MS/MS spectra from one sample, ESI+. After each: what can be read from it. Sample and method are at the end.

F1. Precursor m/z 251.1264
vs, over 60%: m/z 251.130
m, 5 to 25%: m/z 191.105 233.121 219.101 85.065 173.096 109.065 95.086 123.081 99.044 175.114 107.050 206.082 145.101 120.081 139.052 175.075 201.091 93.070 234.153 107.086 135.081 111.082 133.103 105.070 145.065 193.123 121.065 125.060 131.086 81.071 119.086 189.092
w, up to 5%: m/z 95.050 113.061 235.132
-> Neutral losses: CH4O to 219.101, C2H4O2 to 191.105. By mass alone: 145.101 C11H13+, 131.086 C10H11+, 125.060 C7H9O2+, 121.065 C8H9O+, 120.081 C8H10N+, 119.086 C9H11+, 109.065 C7H9O+, 107.086 C8H11+, 107.050 C7H7O+, 105.070 C8H9+, 99.044 C5H7O2+, 95.086 C7H11+, 95.050 C6H7O+, 93.070 C7H9+, 85.065 C5H9O+, 81.071 C6H9+. Often a marker: 120.081 (phenylalanine immonium); isomers are possible. No confident formula. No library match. Retention time: 2.3 min.

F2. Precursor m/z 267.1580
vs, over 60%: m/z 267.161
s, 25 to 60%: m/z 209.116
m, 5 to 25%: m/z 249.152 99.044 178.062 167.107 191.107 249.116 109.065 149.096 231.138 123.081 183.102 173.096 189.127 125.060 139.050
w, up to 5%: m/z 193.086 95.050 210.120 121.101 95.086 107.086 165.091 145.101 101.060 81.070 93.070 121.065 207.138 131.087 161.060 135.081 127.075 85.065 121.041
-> Ion formula C15H23O4+; adduct and structure open. A better scan would help confirm this. Estimated probability 0.94. Retention time: 2.0 min.
Peaks: 267.161 = C15H23O4+ precursor; 231.138 = C15H19O2+ loss of 2 H2O; 209.116 = C12H17O3+ loss of C3H6O; 207.138 = C13H19O2+ loss of C2H4O2; 193.086 = C11H13O3+ loss of C4H10O; 191.107 = C12H15O2+ loss of C3H8O2; 189.127 = C13H17O+ loss of C2H6O3; 183.102 = C10H15O3+ loss of C5H8O; 178.062 = C10H10O3+•; 173.096 = C12H13O+ loss of C3H10O3; 167.107 = C10H15O2+; 165.091 = C10H13O2+; 149.096 = C10H13O+; 145.101 = C11H13+; 127.075 = C7H11O2+; 125.060 = C7H9O2+; 121.065 = C8H9O+; 109.065 = C7H9O+; 107.086 = C8H11+; 101.060 = C5H9O2+; 99.044 = C5H7O2+; 95.086 = C7H11+; 95.050 = C6H7O+; 93.070 = C7H9+; 85.065 = C5H9O+; 81.070 = C6H9+

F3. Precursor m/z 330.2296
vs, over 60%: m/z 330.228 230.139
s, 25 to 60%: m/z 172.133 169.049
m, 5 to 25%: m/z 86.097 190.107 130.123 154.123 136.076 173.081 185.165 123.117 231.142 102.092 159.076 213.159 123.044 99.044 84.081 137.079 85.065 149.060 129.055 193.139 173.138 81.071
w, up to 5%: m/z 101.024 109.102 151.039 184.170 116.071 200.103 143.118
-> Tentative composition C17H32NO5+. A better scan would help confirm this. Estimated probability 0.56. Retention time: 2.0 min.
Peaks: 330.228 = C17H32NO5+ precursor; 230.139 = C11H20NO4+; 190.107 = C8H16NO4+; 184.170 = C11H22NO+; 173.081 = C8H13O4+; 172.133 = C9H18NO2+; 169.049 = C8H9O4+; 154.123 = C9H16NO+; 151.039 = C8H7O3+; 149.060 = C9H9O2+; 136.076 = C8H10NO+; 130.123 = C7H16NO+; 129.055 = C6H9O3+; 123.117 = C9H15+; 123.044 = C7H7O2+; 116.071 = C5H10NO2+; 109.102 = C8H13+; 102.092 = C5H12NO+; 101.024 = C4H5O3+; 99.044 = C5H7O2+; 86.097 = C5H12N+; 85.065 = C5H9O+; 84.081 = C5H10N+; 81.071 = C6H9+
Structure candidates for C17H31NO5 [M+H]+, most likely first: CCOC(=O)CCC(=O)OCCN1C(C)(C)CC(O)CC1(C)C (in silico) (8%); CCOC(=O)CCC(=O)OC(C)N1C(C)(C)CC(O)CC1(C)C (5%); something else (87%)

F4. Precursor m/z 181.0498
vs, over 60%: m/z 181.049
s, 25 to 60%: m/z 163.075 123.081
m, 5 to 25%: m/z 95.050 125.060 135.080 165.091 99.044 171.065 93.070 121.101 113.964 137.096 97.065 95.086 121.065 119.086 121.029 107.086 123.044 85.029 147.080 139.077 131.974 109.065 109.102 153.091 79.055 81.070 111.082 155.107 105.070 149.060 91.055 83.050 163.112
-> Ion formula C9H9O4+; adduct and structure open. Retention time: 2.1 min.

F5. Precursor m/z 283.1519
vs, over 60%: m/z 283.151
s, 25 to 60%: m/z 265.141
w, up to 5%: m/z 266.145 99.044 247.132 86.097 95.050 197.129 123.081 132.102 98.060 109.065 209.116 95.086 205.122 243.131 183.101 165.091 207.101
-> Likely formula C13H24O5 ([M+Na]+, ion C13H24NaO5+). Estimated probability 0.74. Retention time: 2.0 min.
Peaks: 283.151 = C13H24NaO5+ precursor; 265.141 = C13H22NaO4+ loss of H2O; 209.116 = C12H17O3+ loss of CH7NaO2; 205.122 = C13H17O2+ loss of H7NaO3; 183.101 = C10H15O3+; 165.091 = C10H13O2+; 109.065 = C7H9O+; 99.044 = C5H7O2+; 95.086 = C7H11+; 95.050 = C6H7O+

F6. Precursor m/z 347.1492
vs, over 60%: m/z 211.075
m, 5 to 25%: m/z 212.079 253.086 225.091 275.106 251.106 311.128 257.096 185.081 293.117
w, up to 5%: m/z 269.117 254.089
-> Tentatively Oc1ccc2cc1-c1cc(ccc1O)CC(O)C(O)CC(O)C(O)C2 or a related isomer (C19H22O6, [M+H]+). Estimated probability 0.51. Retention time: 2.0 min.
Peaks: 311.128 = C19H19O4+ loss of 2 H2O; 293.117 = C19H17O3+ loss of 3 H2O; 275.106 = C19H15O2+ loss of H8O4; 269.117 = C17H17O3+ loss of C2H6O3; 257.096 = C19H13O+ loss of H10O5; 253.086 = C16H13O3+ loss of C3H10O3; 251.106 = C17H15O2+ loss of C2H8O4; 225.091 = C15H13O2+; 211.075 = C14H11O2+; 185.081 = C9H13O4+
Structure candidates for C19H22O6 [M+H]+, most likely first: Oc1ccc2cc1-c1cc(ccc1O)CC(O)C(O)CC(O)C(O)C2 (35%); Oc1ccc2cc1-c1cc(ccc1O)CC(O)C(O)C(O)CC(O)C2 (11%); something else (54%)

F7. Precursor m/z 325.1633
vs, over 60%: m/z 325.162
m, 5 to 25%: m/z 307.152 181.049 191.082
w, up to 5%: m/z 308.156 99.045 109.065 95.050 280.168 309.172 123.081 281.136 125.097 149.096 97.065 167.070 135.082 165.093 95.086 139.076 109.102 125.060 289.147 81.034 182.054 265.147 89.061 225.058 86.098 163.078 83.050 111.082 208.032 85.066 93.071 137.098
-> Likely formula C15H26O6 ([M+Na]+, ion C15H26NaO6+). A better scan would help confirm this. Estimated probability 0.75. Retention time: 2.1 min.
Peaks: 325.162 = C15H26NaO6+ precursor; 307.152 = C15H24NaO5+ loss of H2O; 281.136 = C13H22NaO5+ loss of C2H4O; 167.070 = C9H11O3+; 149.096 = C10H13O+; 139.076 = C8H11O2+; 125.060 = C7H9O2+; 109.102 = C8H13+; 109.065 = C7H9O+; 99.045 = C5H7O2+; 97.065 = C6H9O+; 95.086 = C7H11+; 95.050 = C6H7O+; 81.034 = C5H5O+

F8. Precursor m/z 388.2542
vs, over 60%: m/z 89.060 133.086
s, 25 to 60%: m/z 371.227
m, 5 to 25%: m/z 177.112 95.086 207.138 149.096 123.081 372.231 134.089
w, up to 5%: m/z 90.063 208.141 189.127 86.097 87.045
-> Likely Octaethylene glycol, OCCOCCOCCOCCOCCOCCOCCOCCO (C16H34O9, [M+NH4]+). Class: Organooxygen compounds. Estimated probability 0.89. Retention time: 2.0 min.
Peaks: 371.227 = C16H35O9+ loss of NH3; 207.138 = C13H19O2+; 189.127 = C13H17O+; 177.112 = C8H17O4+ from *CCOCCOCCOCCO; 149.096 = C10H13O+; 133.086 = C6H13O3+ from *CCOCCOCCO; 95.086 = C7H11+; 89.060 = C4H9O2+ from *CCOCCO; 87.045 = C4H7O2+
Structure candidates for C16H34O9 [M+NH4]+, most likely first: Octaethylene glycol, OCCOCCOCCOCCOCCOCCOCCOCCO (89%); something else (11%)

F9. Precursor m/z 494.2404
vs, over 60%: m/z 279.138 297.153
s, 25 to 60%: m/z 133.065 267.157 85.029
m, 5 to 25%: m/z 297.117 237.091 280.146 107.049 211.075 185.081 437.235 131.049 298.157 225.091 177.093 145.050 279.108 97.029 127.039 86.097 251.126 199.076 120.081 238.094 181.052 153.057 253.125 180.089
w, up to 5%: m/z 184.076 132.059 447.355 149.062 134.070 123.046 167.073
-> Likely formula C25H32O9 ([M+NH4]+, ion C25H36NO9+). Estimated probability 0.87. Retention time: 2.3 min.
Peaks: 297.153 = C12H25O8+; 297.117 = C11H21O9+; 280.146 = C19H20O2+•; 279.108 = C11H19O8+; 237.091 = C16H13O2+; 225.091 = C15H13O2+; 211.075 = C14H11O2+; 199.076 = C13H11O2+; 185.081 = C9H13O4+; 184.076 = C12H10NO+; 145.050 = C6H9O4+; 133.065 = C9H9O+; 131.049 = C9H7O+; 127.039 = C6H7O3+; 107.049 = C7H7O+; 97.029 = C5H5O2+; 85.029 = C4H5O2+

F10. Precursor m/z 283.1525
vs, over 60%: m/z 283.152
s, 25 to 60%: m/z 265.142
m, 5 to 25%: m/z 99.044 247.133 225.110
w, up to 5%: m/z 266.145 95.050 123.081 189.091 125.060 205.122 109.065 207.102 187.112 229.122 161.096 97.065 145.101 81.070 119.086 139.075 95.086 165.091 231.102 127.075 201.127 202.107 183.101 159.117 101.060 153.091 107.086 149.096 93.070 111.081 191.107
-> Neutral losses: H2O to 265.142, 2 H2O to 247.133. By mass alone: 159.117 C12H15+, 145.101 C11H13+, 127.075 C7H11O2+, 125.060 C7H9O2+, 119.086 C9H11+, 111.081 C7H11O+, 109.065 C7H9O+, 107.086 C8H11+, 101.060 C5H9O2+, 99.044 C5H7O2+, 97.065 C6H9O+, 95.086 C7H11+, 95.050 C6H7O+, 93.070 C7H9+, 81.070 C6H9+. No confident formula. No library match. Retention time: 2.2 min.

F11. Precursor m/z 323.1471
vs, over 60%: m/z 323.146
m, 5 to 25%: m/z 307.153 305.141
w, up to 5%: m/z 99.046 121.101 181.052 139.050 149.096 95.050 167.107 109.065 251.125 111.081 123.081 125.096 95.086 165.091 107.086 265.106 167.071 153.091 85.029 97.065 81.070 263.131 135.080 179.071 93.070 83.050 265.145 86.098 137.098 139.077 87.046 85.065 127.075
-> By mass alone: 139.050 C6H7N2O2+, 111.081 C7H11O+, 109.065 C7H9O+, 107.086 C8H11+, 97.065 C6H9O+, 95.086 C7H11+, 95.050 C6H7O+, 93.070 C7H9+, 85.065 C5H9O+, 85.029 C4H5O2+, 83.050 C5H7O+, 81.070 C6H9+. No confident formula. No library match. Retention time: 2.2 min.

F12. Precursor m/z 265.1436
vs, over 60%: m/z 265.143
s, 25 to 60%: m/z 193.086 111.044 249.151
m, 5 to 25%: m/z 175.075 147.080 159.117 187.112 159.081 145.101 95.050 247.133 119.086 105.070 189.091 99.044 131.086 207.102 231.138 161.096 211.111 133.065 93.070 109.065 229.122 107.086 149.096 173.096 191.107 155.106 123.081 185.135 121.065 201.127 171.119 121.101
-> Likely formula C15H20O4 ([M+H]+, ion C15H21O4+). Estimated probability 0.84. Retention time: 2.2 min.
Peaks: 265.143 = C15H21O4+ precursor; 247.133 = C15H19O3+ loss of H2O; 229.122 = C15H17O2+ loss of 2 H2O; 211.111 = C15H15O+ loss of 3 H2O; 207.102 = C12H15O3+ loss of C3H6O; 201.127 = C14H17O+ loss of CH2O2 + H2O; 193.086 = C11H13O3+ loss of C4H8O; 191.107 = C12H15O2+ loss of C3H6O2; 189.091 = C12H13O2+ loss of C3H8O2; 187.112 = C13H15O+ loss of C2H6O3; 175.075 = C11H11O2+ loss of C4H10O2; 173.096 = C12H13O+ loss of C3H8O3; 161.096 = C11H13O+; 159.117 = C12H15+; 159.081 = C11H11O+; 155.106 = C9H15O2+; 149.096 = C10H13O+; 147.080 = C10H11O+; 145.101 = C11H13+; 133.065 = C9H9O+; 131.086 = C10H11+; 121.065 = C8H9O+; 119.086 = C9H11+; 111.044 = C6H7O2+; 109.065 = C7H9O+; 107.086 = C8H11+; 105.070 = C8H9+; 99.044 = C5H7O2+; 95.050 = C6H7O+; 93.070 = C7H9+

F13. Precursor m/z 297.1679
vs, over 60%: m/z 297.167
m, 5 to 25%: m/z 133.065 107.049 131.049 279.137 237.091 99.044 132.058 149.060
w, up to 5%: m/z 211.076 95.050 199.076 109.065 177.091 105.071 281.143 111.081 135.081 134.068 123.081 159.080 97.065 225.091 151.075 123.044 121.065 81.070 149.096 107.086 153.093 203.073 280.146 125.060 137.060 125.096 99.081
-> By mass alone: 123.044 C7H7O2+, 121.065 C8H9O+, 111.081 C7H11O+, 107.086 C8H11+, 99.081 C6H11O+, 99.044 C5H7O2+, 97.065 C6H9O+, 95.050 C6H7O+, 81.070 C6H9+. No confident formula. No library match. Retention time: 2.2 min.

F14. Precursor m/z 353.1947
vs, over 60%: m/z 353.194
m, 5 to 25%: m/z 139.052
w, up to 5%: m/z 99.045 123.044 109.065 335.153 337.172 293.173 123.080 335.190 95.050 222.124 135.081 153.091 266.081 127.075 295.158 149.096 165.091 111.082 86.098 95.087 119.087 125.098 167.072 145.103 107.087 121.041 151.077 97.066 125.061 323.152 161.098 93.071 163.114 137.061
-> Neutral losses: C2H4O2 to 293.173. By mass alone: 149.096 C10H13O+, 127.075 C7H11O2+, 109.065 C7H9O+, 99.045 C5H7O2+, 95.050 C6H7O+. No confident formula. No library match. Retention time: 2.3 min.

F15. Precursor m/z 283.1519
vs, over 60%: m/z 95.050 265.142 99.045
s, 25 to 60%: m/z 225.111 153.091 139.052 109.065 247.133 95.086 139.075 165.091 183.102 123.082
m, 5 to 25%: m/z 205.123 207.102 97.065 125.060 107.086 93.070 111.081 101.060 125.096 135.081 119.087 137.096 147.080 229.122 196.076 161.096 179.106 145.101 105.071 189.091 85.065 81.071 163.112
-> Neutral losses: H2O to 265.142. By mass alone: 145.101 C11H13+, 111.081 C7H11O+, 107.086 C8H11+, 101.060 C5H9O2+, 99.045 C5H7O2+, 97.065 C6H9O+, 95.086 C7H11+, 93.070 C7H9+, 85.065 C5H9O+, 81.071 C6H9+. Formula candidates: C13H24NaO5+ 0.18. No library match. Retention time: 2.3 min.

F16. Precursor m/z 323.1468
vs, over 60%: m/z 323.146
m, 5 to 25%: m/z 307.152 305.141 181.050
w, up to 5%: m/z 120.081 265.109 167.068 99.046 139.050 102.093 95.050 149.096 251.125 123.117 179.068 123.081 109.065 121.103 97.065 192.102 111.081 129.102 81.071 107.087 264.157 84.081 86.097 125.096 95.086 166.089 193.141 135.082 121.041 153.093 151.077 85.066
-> By mass alone: 149.096 C10H13O+, 139.050 C6H7N2O2+, 123.117 C9H15+, 120.081 C8H10N+, 111.081 C7H11O+, 109.065 C7H9O+, 97.065 C6H9O+, 95.086 C7H11+, 95.050 C6H7O+, 86.097 C5H12N+, 84.081 C5H10N+. Often a marker: 120.081 (phenylalanine immonium); isomers are possible. No confident formula. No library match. Retention time: 2.1 min.

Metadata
Listed for the study as a whole: Homo sapiens, environmental samples
MS platform: Orbitrap (Q-Exactive)
Study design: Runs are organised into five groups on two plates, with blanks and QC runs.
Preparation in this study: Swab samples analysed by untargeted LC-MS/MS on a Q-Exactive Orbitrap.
Sample metadata: material: swab
Repository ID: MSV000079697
